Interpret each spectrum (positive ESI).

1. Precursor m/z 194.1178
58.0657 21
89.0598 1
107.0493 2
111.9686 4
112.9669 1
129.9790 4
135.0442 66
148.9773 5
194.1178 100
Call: Tentatively (4-carboxyphenyl)methyl-trimethylazanium, C[N+](C)(C)Cc1ccc(C(=O)O)cc1 (C11H16NO2, [M]+). Estimated probability 0.57. RT 445 s.
Candidates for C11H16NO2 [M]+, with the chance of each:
  (4-carboxyphenyl)methyl-trimethylazanium, C[N+](C)(C)Cc1ccc(C(=O)O)cc1: 57%
  (3-carboxyphenyl)methyl-trimethylazanium, C[N+](C)(C)Cc1cccc(C(=O)O)c1: 6%
  none of these: 37%
Peak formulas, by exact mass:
  m/z 58.0657 C3H8N+
  m/z 135.0442 C8H7O2+ (C3H9N lost)
  m/z 194.1178 C11H16NO2+ (precursor)

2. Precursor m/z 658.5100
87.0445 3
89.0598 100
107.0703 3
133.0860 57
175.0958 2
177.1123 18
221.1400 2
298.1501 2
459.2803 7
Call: C33H72NO11+; most likely C33H68O11 as [M+NH4]+. No structure assigned. Estimated probability 0.78. RT 432 s.
Candidates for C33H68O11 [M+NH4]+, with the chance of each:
  C13-Alcohol-10-ethoxylate, CCCCCCCCCCCCCOCCOCCOCCOCCOCCOCCOCCOCCOCCOCCO: 23%
  CCCCCCCCCCCC(C)OCCOCCOCCOCCOCCOCCOCCOCCOCCOCCO: 20%
  CC(C)CCCCCCCCCCOCCOCCOCCOCCOCCOCCOCCOCCOCCOCCO: 5%
  none of these: 52%
Peak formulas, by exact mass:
  m/z 89.0598 C4H9O2+
  m/z 133.0860 C6H13O3+
  m/z 177.1123 C8H17O4+
  m/z 459.2803 C20H43O11+

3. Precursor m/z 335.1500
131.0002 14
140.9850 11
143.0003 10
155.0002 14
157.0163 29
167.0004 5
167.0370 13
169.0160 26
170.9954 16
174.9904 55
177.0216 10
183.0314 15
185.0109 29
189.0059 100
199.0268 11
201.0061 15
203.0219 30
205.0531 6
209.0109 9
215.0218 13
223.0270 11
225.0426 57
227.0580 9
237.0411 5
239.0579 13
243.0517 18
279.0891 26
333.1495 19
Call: Reads as nickel adduct ion (NiC16H27N3O+). Estimated probability 0.84. RT 445 s.

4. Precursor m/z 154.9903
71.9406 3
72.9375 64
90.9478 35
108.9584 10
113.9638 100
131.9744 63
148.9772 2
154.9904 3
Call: Likely inorganic or metal-containing ion. Estimated probability 0.80. RT 445 s.

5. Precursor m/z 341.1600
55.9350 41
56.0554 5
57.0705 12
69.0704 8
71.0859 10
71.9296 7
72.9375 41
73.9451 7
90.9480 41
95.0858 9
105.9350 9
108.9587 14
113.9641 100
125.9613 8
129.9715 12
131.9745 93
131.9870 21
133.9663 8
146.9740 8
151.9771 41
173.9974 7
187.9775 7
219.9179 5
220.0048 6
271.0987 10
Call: By mass alone: 95.0858 C7H11+, 71.0859 C5H11+, 69.0704 C5H9+, 57.0705 C4H9+. RT 444 s.

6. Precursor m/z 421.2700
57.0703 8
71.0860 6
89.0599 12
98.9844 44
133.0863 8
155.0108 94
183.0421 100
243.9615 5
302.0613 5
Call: Tentative composition C21H42O6P+. A better scan would help confirm this. Estimated probability 0.61. RT 444 s.
Candidates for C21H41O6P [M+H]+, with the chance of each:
  CPA(18:0/0:0), CCCCCCCCCCCCCCCCCC(=O)OCC1COP(=O)(O)O1: 22%
  none of these: 78%
Peak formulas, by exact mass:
  m/z 57.0703 C4H9+
  m/z 71.0860 C5H11+
  m/z 98.9844 H4O4P+
  m/z 155.0108 C3H8O5P+
  m/z 183.0421 C5H12O5P+

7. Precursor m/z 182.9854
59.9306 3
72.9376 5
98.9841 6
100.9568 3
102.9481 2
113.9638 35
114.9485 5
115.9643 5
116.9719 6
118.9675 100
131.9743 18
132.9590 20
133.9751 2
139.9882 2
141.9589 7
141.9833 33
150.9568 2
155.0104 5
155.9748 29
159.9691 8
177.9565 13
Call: Likely inorganic or metal-containing ion. Estimated probability 0.80. RT 446 s.

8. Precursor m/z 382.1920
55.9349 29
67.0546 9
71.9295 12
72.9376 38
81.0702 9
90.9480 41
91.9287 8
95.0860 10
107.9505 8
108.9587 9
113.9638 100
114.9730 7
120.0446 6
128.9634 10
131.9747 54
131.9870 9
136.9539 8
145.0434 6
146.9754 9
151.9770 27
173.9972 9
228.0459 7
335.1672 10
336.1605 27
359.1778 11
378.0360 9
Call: Reads as iron adduct ion (FeC18H34N2O3+). Estimated probability 0.76. RT 445 s.

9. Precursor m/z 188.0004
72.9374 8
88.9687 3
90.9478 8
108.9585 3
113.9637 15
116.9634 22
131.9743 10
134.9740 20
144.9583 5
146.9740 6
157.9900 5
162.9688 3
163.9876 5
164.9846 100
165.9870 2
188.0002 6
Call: Likely inorganic or metal-containing ion. Estimated probability 0.80. RT 433 s.

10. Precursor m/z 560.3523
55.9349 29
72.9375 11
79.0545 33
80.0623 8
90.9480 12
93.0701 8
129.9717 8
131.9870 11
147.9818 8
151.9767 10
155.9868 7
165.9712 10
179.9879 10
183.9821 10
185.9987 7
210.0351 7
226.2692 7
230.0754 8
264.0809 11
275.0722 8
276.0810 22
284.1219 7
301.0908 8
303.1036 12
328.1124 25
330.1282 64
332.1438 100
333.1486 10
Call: By mass alone: 93.0701 C7H9+, 79.0545 C6H7+. RT 443 s.

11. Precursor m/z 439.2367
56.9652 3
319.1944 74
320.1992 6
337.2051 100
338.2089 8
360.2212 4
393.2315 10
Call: Mass differences fit CH2O2 to 393.2315. Candidate ion formulas, none certain: C21H35N4O4S+ 0.13. RT 432 s.

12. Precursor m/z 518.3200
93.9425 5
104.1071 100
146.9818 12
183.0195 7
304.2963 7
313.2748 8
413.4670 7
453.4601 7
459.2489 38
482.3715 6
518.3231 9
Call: Probably LPC 16:0, C24H50NO7P, as [M+Na]+. Estimated probability 0.71. RT 441 s.
Peak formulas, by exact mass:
  m/z 104.1071 C5H14NO+
  m/z 146.9818 C2H5NaO4P+
  m/z 313.2748 C19H37O3+
  m/z 459.2489 C21H41NaO7P+ (C3H9N lost)
  m/z 518.3231 C24H50NNaO7P+ (precursor)

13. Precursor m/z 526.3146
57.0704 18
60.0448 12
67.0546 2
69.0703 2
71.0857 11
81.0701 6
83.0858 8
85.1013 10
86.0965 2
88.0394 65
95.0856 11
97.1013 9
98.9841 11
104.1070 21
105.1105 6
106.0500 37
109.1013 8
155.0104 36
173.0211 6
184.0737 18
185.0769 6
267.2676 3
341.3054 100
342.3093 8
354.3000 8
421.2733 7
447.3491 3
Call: Tentatively the lipid LPS 18:0 (C24H48NO9P, [M+H]+). Estimated probability 0.68. RT 428 s.
Peak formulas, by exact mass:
  m/z 57.0704 C4H9+
  m/z 60.0448 C2H6NO+
  m/z 71.0857 C5H11+
  m/z 81.0701 C6H9+
  m/z 83.0858 C6H11+
  m/z 85.1013 C6H13+
  m/z 88.0394 C3H6NO2+
  m/z 95.0856 C7H11+
  m/z 97.1013 C7H13+
  m/z 98.9841 H4O4P+
  m/z 104.1070 C5H14NO+
  m/z 106.0500 C3H8NO3+
  m/z 109.1013 C8H13+
  m/z 155.0104 C3H8O5P+
  m/z 173.0211 C3H10O6P+
  m/z 184.0737 C5H15NO4P+
  m/z 341.3054 C21H41O3+
  m/z 354.3000 C21H40NO3+
  m/z 421.2733 C21H42O6P+

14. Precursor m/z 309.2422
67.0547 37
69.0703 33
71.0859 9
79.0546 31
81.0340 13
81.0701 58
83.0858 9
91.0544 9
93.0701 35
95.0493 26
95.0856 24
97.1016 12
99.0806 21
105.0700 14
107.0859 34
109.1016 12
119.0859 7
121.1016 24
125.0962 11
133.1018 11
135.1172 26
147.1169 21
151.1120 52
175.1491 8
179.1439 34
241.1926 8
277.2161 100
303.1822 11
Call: Tentatively the lipid FA 18:3;O methyl ester (C19H32O3, [M+H]+). Estimated probability 0.62. RT 444 s.
Peak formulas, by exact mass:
  m/z 67.0547 C5H7+
  m/z 69.0703 C5H9+
  m/z 71.0859 C5H11+
  m/z 79.0546 C6H7+
  m/z 81.0340 C5H5O+
  m/z 81.0701 C6H9+
  m/z 83.0858 C6H11+
  m/z 91.0544 C7H7+
  m/z 93.0701 C7H9+
  m/z 95.0493 C6H7O+
  m/z 95.0856 C7H11+
  m/z 97.1016 C7H13+
  m/z 99.0806 C6H11O+
  m/z 105.0700 C8H9+
  m/z 107.0859 C8H11+
  m/z 109.1016 C8H13+
  m/z 119.0859 C9H11+
  m/z 121.1016 C9H13+
  m/z 125.0962 C8H13O+
  m/z 133.1018 C10H13+
  m/z 135.1172 C10H15+
  m/z 147.1169 C11H15+
  m/z 151.1120 C10H15O+
  m/z 175.1491 C13H19+
  m/z 179.1439 C12H19O+
  m/z 277.2161 C18H29O2+ (CH4O lost)

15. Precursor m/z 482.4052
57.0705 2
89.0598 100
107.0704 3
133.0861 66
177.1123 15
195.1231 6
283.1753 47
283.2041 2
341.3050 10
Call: C25H56NO7+; most likely C25H52O7 as [M+NH4]+. No structure assigned. Estimated probability 0.88. RT 438 s.
Candidates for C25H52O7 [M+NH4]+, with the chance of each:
  CCCCCCCCCCCCCOCCOCCOCCOCCOCCOCCO: 27%
  CCCCCCCCCCCC(C)OCCOCCOCCOCCOCCOCCO (in silico): 8%
  none of these: 65%
Peak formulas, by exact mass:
  m/z 195.1231 C8H19O5+
  m/z 283.1753 C12H27O7+

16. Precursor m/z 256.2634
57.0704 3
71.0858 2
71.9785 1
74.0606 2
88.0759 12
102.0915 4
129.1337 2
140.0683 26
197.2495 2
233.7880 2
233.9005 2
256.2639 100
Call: C16H34NO+; most likely C16H33NO as [M+H]+. No structure assigned. RT 447 s.

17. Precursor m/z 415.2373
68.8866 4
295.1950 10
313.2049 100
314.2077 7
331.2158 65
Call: Candidate ion formulas, none certain: C19H35N4O4S+ 0.17. RT 450 s.

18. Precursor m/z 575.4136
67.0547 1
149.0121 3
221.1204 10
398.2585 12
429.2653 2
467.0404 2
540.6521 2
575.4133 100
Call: Ion formula C29H60NaO9+; adduct and structure open. Another ion of the same compound would help confirm this. RT 437 s.

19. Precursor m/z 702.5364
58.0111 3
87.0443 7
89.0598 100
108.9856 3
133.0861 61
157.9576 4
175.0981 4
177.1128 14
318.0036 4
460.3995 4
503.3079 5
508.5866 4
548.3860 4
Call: Tentative composition C35H76NO12+. Estimated probability 0.58. RT 432 s.
Candidates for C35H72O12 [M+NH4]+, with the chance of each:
  CCCCCCCCCCCCCOCCOCCOCCOCCOCCOCCOCCOCCOCCOCCOCCO: 41%
  none of these: 59%
Peak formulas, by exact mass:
  m/z 87.0443 C4H7O2+
  m/z 89.0598 C4H9O2+
  m/z 133.0861 C6H13O3+
  m/z 177.1128 C8H17O4+
  m/z 503.3079 C22H47O12+

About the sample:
Organism: Mus musculus
Instrument: Q Exactive
Extract: methanol-water (1:1)
Method: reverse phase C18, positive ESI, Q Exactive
Material: ileum
Project: ABX 3D Mouse Plates 1-16
Keywords: 3DMouse
